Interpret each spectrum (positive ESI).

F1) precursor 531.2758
{"mz": [383.1559,355.1595,354.1714,288.0999,287.0993,269.0896,259.1014,242.0764,224.0660,200.1377,183.1135,173.0565,172.0708,87.0561], "intensity": [11,14,11,21,100,17,24,13,19,23,24,23,15,14], "annotation": ["","C15H23N4O6+","","","","","","C9H12N3O5+","C9H10N3O4+","C9H18N3O2+","C9H15N2O2+","","C6H10N3O3+","C3H7N2O+"]}
Ion C22H39N6O9+, likely [M+H]+ of C22H38N6O9; structure open. This scan alone may not settle the call. (p = 0.92). Retention 3.0 min.

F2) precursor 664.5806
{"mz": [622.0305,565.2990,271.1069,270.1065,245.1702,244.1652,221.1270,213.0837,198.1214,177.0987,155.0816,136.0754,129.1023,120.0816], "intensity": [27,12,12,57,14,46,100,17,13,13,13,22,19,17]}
No confident match or formula. Retention 3.7 min.

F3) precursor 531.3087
{"mz": [497.2757,496.2707,479.2630,478.2639,462.2694,460.2530,371.2577,353.2492,335.2374,317.2242,307.2415,227.1408,208.0612,126.0213], "intensity": [31,65,24,87,40,52,50,100,84,21,19,27,18,77], "annotation": ["","C26H42NO6S+ (loss of H2O + NH3)","","C26H40NO5S+ (loss of 2 H2O + NH3)","","C26H38NO4S+ (loss of H9NO3)","","","","","","C16H19O+","","C2H8NO3S+"]}
Ion formula probably C26H47N2O7S+. Likely class: Steroids and steroid derivatives. (p = 0.67). Retention 4.2 min.
Structure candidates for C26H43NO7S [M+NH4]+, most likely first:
CC(CCC(=O)NCCS(=O)(=O)O)C1CCC2C3C(=O)C(O)C4CC(O)CCC4(C)C3CCC12C (in silico) (0.14)
other (0.86)

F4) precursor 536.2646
{"mz": [536.2671,520.2653,519.2548,518.2557,484.2498,462.2591,429.2598,412.2513,411.2489,410.2653,394.2416,393.2368,149.0092,148.0027], "intensity": [20,7,14,42,5,6,5,19,70,6,5,25,6,100], "annotation": ["C26H43NNaO7S+ (precursor)","","","C26H41NNaO6S+ (loss of H2O)","","","","","","","","","",""]}
[M+Na]+ of C26H43NO7S; a weak lead is CC(CCC(=O)NCCS(=O)(=O)O)C1CCC2C3C(O)CC4CC(O)CCC4(C)C3CC(=O)C12C or something close to it. Likely class: Steroids and steroid derivatives. (p = 0.62). Retention 4.2 min.

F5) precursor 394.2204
{"mz": [309.1361,247.9583,238.9975,224.0235,211.1215,210.1201,209.1156,198.0100,180.0624,149.0257,136.0828,135.0798,116.0600,84.0819], "intensity": [6,8,6,7,10,14,100,7,8,6,10,84,8,6], "annotation": ["","","","","","","C12H17O3+ (piece *C(C)(C)c1ccc(OCC(O)CO)cc1)","","","","","C9H11O+","",""]}
[M+NH4]+ of C21H28O6, probably Bisphenol A bis(2,3-dihydroxypropyl) ether, CC(C)(c1ccc(OCC(O)CO)cc1)c1ccc(OCC(O)CO)cc1. Likely class: Benzene and substituted derivatives. (p = 0.87). Retention 4.3 min.
Structure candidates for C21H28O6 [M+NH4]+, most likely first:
Bisphenol A bis(2,3-dihydroxypropyl) ether, CC(C)(c1ccc(OCC(O)CO)cc1)c1ccc(OCC(O)CO)cc1 (0.87)
other (0.13)

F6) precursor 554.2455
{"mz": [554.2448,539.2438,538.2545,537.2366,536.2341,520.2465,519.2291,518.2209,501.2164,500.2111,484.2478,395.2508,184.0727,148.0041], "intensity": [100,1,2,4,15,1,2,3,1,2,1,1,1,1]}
Losses from the precursor: H2O to 536.2341, 2 H2O to 518.2209, 3 H2O to 500.2111. Candidate ion formulas, none certain: C30H34F2N3O5+, score 0.17. Retention 4.4 min.

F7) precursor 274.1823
{"mz": [179.1431,161.1302,138.1372,137.1328,135.1174,119.0848,111.0791,109.0985,109.0659,107.0854,105.0687,95.0859,93.0719,81.0694], "intensity": [14,44,14,97,73,56,17,15,19,12,37,100,17,19], "annotation": ["C12H19O+ (loss of C2H9NOS)","","","C10H17+","C10H15+","C9H11+","C7H11O+","","C7H9O+","C8H11+","C8H9+","C7H11+","","C6H9+"]}
Ion formula probably C14H28NO2S+. (p = 0.71). Retention 4.8 min.

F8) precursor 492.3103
{"mz": [492.3065,431.2126,339.2024,297.0189,285.2402,279.1202,265.1462,258.1068,185.0758,184.0725,146.9813,124.9987,109.1027,104.1069], "intensity": [5,5,5,5,7,5,5,5,6,100,12,6,5,10], "annotation": ["C24H47NO7P+ (precursor)","","","","C17H33O3+","","","C8H21NO6P+","","","","C2H6O4P+","","C5H14NO+"]}
Probably LPC 16:2, C24H46NO7P, as [M+H]+. (p = 0.83). Retention 5.8 min.

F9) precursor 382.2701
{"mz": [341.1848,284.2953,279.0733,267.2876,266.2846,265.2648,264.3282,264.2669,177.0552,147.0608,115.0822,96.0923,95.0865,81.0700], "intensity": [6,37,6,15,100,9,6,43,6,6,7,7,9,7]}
The ion is C18H41NO5P+. Some main peaks are unassigned, so the spectrum may be mixed. Retention 6.0 min.

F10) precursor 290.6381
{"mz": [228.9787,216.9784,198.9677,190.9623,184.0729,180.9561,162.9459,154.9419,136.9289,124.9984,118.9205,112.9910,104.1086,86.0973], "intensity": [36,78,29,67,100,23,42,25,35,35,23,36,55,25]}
Fragments with one fitting formula: 86.0973 C5H12N+. Retention 6.0 min.

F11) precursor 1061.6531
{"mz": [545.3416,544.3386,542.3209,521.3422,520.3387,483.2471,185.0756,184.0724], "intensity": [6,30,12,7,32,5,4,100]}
Ion formula probably C52H100N2NaO14P2+. (p = 0.75). Retention 6.2 min.

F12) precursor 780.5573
{"mz": [780.5565,723.4865,722.4839,721.4819,599.4971,598.4925,597.4896,576.5137,575.5056,478.3288,185.0784,184.0735,164.9916,146.9820], "intensity": [62,5,18,45,6,29,60,9,35,8,6,100,5,64], "annotation": ["","","","C41H70O8P+ (loss of C3H9N)","","","C39H65O4+","","C37H67O4+","C24H49NO6P+","","","",""]}
A weak lead: PC 36:5, C44H78NO8P, [M+H]+. (p = 0.58). Retention 6.8 min.

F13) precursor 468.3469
{"mz": [466.3307,392.2931,313.3297,312.3265,295.3198,294.3159,155.0096], "intensity": [11,5,12,23,37,100,9], "annotation": ["","C20H43NO4P+ (loss of C3H8O2)","","C20H42NO+","","C20H40N+","C3H8O5P+"]}
Probably LPE O-18:0, C23H50NO6P, as [M+H]+. (p = 0.88). Retention 7.2 min.

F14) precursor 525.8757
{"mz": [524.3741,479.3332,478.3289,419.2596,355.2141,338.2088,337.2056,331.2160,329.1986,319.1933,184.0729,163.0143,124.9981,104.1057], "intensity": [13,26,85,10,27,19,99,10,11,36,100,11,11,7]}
Fragments with one fitting formula: 104.1057 C5H14NO+. Retention 7.7 min.

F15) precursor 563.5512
{"mz": [561.4869,282.2764,263.2339,245.2256,189.1634,179.1430,163.1488,161.1319,149.1298,147.1141,135.1174,133.1006,109.1018,95.0851], "intensity": [73,54,57,100,39,33,34,34,48,59,55,43,34,36], "annotation": ["","C18H36NO+","C18H31O+","C18H29+","C14H21+","C12H19O+","C12H19+","C12H17+","","","C10H15+","C10H13+","C8H13+","C7H11+"]}
The ion is C36H71N2O2+. This scan alone may not settle the call. (p = 0.98). Retention 7.9 min.

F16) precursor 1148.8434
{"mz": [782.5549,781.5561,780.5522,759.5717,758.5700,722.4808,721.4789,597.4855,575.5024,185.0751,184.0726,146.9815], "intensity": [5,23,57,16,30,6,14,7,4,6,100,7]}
A weak lead: LPC 21:0, C29H60NO7P, [2M+NH4]+. Another ion of the same compound would help confirm this. (p = 0.59). Retention 8.2 min.

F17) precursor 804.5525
{"mz": [804.5520,747.4911,746.4818,745.4776,623.4985,622.4888,621.4858,601.5170,600.5077,599.5035,465.2371,184.0726,164.9918,146.9814], "intensity": [90,22,27,64,28,39,100,9,13,32,10,36,8,90], "annotation": ["C44H80NNaO8P+ (precursor)","C41H73NaO8P+ (loss of C3H7N)","","C41H71NaO8P+ (loss of C3H9N)","","","","","","","","","C2H7NaO5P+","C2H5NaO4P+"]}
Ion C44H80NNaO8P+, likely [M+Na]+ of C44H80NO8P; structure open. Likely class: Glycerophospholipids. (p = 0.83). Retention 8.3 min.

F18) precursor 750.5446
{"mz": [669.2349,668.2532,667.2330,609.5195,388.2925,387.2858,362.2794,361.2729,279.2700,269.2332,227.1209,184.0727,146.9799,93.0708], "intensity": [22,15,25,9,18,34,7,53,7,8,7,100,7,7], "annotation": ["","","","","C21H43NO3P+","C25H39O3+","","C23H37O3+","C19H35O+","","","","","C7H9+"]}
Ion formula probably C43H77NO7P+. Likely class: Glycerophospholipids. (p = 0.76). Retention 10.0 min.

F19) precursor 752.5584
{"mz": [693.4509,569.4671,547.4717,387.2870,362.2747,361.2701,308.2963,307.2982,294.3177,203.1803,184.0741,175.1496,129.0556,119.0840], "intensity": [16,11,13,32,28,100,10,21,31,17,33,10,12,17], "annotation": ["","","C35H63O4+","C25H39O3+","","C23H37O3+","C20H38NO+","C21H39O+","","C15H23+","","","C6H9O3+","C9H11+"]}
Ion formula probably C43H79NO7P+. Likely class: Glycerophospholipids. (p = 0.88). Retention 10.1 min.

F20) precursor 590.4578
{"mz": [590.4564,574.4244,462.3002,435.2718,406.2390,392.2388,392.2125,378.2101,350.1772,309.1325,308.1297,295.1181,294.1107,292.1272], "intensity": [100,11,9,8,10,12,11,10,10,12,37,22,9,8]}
Candidate ion formulas, none certain: C32H64NO8+, score 0.12. Retention 10.2 min.

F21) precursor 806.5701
{"mz": [806.5667,748.5115,747.4948,623.5068,185.0744,184.0721,146.9822], "intensity": [11,5,8,11,9,100,8], "annotation": ["","","C43H72O8P+ (loss of C3H9N)","C41H67O4+","","","C4H4O4P+"]}
Ion C46H81NO8P+, likely [M+H]+ of C46H80NO8P; structure open. Likely class: Glycerophospholipids. This scan alone may not settle the call. (p = 0.80). Retention 10.6 min.

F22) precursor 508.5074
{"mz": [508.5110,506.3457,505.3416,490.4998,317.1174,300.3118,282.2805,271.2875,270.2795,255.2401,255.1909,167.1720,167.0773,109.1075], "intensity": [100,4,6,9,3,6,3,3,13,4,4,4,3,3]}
Ion formula probably C33H66NO2+. Retention 11.6 min.

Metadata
Sample origin: Mus musculus
Mass spectrometer: impact
Health: colorectal cancer
Material: caecum tissue
Extract: methanol-water (1:1)
Method: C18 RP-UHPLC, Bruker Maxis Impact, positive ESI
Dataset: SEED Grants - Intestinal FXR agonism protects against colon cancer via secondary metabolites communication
